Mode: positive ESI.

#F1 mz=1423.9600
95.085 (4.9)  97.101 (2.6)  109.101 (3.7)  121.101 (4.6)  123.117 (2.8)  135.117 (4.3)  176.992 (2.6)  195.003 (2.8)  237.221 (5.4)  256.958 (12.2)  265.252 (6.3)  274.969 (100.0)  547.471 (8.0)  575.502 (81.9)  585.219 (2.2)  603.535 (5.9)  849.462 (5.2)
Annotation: A weak lead: CL 68:4, C77H142O17P2, [M+Na]+. (p = 0.53). RT 3989 s.
Peaks:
- 95.085 = C7H11+
- 121.101 = C9H13+
- 135.117 = C10H15+
- 237.221 = C16H29O+
- 256.958 = C3H8NaO8P2+
- 265.252 = C18H33O+
- 274.969 = C3H10NaO9P2+

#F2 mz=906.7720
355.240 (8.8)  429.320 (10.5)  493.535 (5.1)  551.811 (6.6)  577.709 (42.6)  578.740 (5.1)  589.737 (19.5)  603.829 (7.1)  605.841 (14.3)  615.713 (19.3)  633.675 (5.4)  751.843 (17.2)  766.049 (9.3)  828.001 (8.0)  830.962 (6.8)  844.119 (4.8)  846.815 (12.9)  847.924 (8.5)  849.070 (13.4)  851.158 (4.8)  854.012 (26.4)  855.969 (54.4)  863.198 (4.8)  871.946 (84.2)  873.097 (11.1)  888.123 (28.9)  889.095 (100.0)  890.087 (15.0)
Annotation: Likely siloxane background ion. A better scan would help confirm this. (p = 0.93). RT 3990 s.

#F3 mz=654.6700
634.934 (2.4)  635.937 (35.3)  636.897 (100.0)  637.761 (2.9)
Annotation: Ion formula probably C42H86NO3+. What was isolated is the M+2 isotope of that ion. RT 3993 s.

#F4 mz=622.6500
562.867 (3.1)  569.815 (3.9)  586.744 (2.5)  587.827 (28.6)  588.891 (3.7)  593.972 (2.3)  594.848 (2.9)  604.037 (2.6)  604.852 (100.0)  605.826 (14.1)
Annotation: Ion formula probably C41H84NO2+. A better scan would help confirm this. RT 3995 s.

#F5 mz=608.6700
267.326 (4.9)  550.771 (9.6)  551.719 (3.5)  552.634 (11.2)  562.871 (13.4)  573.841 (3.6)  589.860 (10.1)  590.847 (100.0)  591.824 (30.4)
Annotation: Likely inorganic or metal-containing ion. (p = 0.80). RT 3995 s.

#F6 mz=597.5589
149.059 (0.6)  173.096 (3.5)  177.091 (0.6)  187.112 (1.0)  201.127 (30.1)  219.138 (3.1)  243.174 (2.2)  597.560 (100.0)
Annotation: Tentative formulas, best first: C41H73O2+ 0.88. If right, neutral C41H72O2, [M+H]+. If C41H73O2+: fragments: 243.174 C17H23O+, 219.138 C14H19O2+, 201.127 C14H17O+, 173.096 C12H13O+. RT 3999 s.

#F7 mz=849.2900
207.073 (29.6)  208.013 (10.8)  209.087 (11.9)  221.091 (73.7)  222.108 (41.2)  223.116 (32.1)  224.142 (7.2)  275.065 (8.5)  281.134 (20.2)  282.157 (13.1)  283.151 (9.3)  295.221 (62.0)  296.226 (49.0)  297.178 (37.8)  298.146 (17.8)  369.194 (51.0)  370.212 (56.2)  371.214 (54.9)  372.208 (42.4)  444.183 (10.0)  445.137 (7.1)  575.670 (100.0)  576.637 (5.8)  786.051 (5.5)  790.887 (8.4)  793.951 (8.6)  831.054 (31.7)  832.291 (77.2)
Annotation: Likely siloxane background ion. A better scan would help confirm this. (p = 0.93). RT 4006 s.

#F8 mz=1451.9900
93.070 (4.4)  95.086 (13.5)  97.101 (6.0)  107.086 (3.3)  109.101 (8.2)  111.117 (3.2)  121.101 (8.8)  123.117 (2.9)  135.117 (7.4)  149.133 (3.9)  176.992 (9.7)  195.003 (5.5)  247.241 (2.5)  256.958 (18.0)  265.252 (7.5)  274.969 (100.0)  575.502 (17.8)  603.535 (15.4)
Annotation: Ion C79H146NaO17P2+, likely [M+Na]+ of C79H146O17P2; structure open. (p = 0.77). RT 4006 s.
Peaks:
- 93.070 = C7H9+
- 95.086 = C7H11+
- 97.101 = C7H13+
- 109.101 = C8H13+
- 121.101 = C9H13+
- 135.117 = C10H15+
- 176.992 = C3H7NaO5P+
- 195.003 = C3H9NaO6P+
- 256.958 = C3H8NaO8P2+
- 265.252 = C18H33O+
- 274.969 = C3H10NaO9P2+

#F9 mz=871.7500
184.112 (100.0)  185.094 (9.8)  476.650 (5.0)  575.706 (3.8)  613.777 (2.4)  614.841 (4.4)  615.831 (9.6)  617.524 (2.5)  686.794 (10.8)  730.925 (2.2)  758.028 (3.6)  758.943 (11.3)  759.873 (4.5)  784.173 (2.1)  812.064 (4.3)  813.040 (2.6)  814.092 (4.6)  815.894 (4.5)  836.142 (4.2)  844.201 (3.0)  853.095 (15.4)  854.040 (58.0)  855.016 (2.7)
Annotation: A weak lead: SM 46:2;O2, C51H101N2O6P, [M+H]+. What was isolated is the M+2 isotope of that ion. (p = 0.50). RT 4012 s.

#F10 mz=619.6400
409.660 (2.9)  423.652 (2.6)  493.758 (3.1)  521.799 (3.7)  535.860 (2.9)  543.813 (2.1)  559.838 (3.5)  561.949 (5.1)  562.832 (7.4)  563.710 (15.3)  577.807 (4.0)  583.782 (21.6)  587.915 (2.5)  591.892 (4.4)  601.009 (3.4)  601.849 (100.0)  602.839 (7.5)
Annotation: Ion formula C42H83O2+; adduct and structure open. A better scan would help confirm this. RT 4015 s.

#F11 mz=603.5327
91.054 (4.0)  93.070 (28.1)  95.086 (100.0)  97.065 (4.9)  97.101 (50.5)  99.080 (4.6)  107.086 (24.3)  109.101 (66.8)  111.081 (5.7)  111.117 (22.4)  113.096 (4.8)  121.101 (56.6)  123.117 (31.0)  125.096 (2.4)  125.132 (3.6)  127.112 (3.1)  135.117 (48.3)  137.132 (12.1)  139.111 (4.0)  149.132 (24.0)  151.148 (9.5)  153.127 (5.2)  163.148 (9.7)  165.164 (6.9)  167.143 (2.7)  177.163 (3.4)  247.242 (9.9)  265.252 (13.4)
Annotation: Ion C39H71O4+, likely [M+H-H2O]+ of C39H72O5; structure open. (p = 0.88). RT 4015 s.
Peaks:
- 91.054 = C7H7+
- 93.070 = C7H9+
- 95.086 = C7H11+
- 97.065 = C6H9O+
- 97.101 = C7H13+
- 99.080 = C6H11O+
- 107.086 = C8H11+
- 109.101 = C8H13+
- 111.081 = C7H11O+
- 111.117 = C8H15+
- 113.096 = C7H13O+
- 121.101 = C9H13+
- 123.117 = C9H15+
- 135.117 = C10H15+
- 137.132 = C10H17+
- 139.111 = C9H15O+
- 149.132 = C11H17+
- 151.148 = C11H19+
- 153.127 = C10H17O+
- 163.148 = C12H19+
- 165.164 = C12H21+
- 247.242 = C18H31+
- 265.252 = C18H33O+

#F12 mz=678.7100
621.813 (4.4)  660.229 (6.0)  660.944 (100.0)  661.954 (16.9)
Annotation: Likely inorganic or metal-containing ion. A better scan would help confirm this. (p = 0.77). RT 4017 s.

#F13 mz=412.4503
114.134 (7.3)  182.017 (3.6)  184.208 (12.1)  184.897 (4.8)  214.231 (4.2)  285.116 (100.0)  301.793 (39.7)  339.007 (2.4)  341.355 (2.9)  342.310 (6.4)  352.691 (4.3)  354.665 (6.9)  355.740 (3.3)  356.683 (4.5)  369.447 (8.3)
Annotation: Ion formula C27H58NO+; adduct and structure open. A better scan would help confirm this. Much of the strong signal is not assigned to this ion. RT 4021 s.

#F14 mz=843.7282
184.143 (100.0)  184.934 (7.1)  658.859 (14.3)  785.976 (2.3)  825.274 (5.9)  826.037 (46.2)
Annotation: Ion formula C49H100N2O6P+; adduct and structure open. A better scan would help confirm this. Much of the strong signal is not assigned to this ion. RT 4021 s.

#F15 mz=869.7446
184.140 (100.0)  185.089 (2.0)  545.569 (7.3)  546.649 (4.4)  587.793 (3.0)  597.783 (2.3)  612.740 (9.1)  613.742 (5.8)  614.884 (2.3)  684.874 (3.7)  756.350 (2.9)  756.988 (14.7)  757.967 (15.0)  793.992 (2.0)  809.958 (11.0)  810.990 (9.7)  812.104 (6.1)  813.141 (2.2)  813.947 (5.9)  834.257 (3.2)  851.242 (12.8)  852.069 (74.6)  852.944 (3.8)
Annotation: Ion formula probably C51H102N2O6P+. A better scan would help confirm this. Much of the strong signal is not assigned to this ion. RT 4021 s.

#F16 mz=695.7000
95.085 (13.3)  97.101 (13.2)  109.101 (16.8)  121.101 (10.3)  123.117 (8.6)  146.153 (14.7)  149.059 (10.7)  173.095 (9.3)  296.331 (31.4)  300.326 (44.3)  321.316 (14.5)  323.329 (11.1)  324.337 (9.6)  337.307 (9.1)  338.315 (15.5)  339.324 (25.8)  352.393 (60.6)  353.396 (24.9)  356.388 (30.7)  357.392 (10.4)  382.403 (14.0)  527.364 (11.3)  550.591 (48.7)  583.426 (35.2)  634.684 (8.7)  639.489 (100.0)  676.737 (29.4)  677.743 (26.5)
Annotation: Fragments with one fitting formula: 146.153 C8H20NO+, 123.117 C9H15+, 121.101 C9H13+, 109.101 C8H13+, 97.101 C7H13+, 95.085 C7H11+. RT 4022 s.

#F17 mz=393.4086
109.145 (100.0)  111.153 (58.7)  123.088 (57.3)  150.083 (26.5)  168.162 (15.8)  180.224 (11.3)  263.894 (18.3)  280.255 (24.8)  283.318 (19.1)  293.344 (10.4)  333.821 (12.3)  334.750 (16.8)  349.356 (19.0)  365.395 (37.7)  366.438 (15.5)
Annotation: Ion formula C27H53O+; adduct and structure open. A better scan would help confirm this. RT 4024 s.

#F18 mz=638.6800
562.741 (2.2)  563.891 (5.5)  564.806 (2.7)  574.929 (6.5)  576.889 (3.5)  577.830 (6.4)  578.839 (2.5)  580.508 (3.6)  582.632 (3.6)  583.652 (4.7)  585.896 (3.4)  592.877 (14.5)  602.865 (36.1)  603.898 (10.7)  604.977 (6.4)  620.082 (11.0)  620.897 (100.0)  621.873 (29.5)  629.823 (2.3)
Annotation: Ion formula probably C42H88NO2+. A better scan would help confirm this. RT 4030 s.

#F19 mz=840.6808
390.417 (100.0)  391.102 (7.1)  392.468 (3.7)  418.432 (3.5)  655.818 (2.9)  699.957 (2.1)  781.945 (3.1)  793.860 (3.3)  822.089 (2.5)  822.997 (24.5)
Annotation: Ion formula C49H95NO7P+; adduct and structure open. A better scan would help confirm this. Much of the strong signal is not assigned to this ion. RT 4033 s.

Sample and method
Sample origin: Homo sapiens
MS platform: LTQ Orbitrap Velos
Preparation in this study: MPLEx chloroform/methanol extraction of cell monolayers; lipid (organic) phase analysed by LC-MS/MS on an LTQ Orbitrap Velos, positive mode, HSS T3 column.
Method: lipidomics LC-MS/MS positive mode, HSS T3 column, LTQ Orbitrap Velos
Material: primary human airway epithelial cells
Time: 24 h
Treatment: mock infection
Dataset: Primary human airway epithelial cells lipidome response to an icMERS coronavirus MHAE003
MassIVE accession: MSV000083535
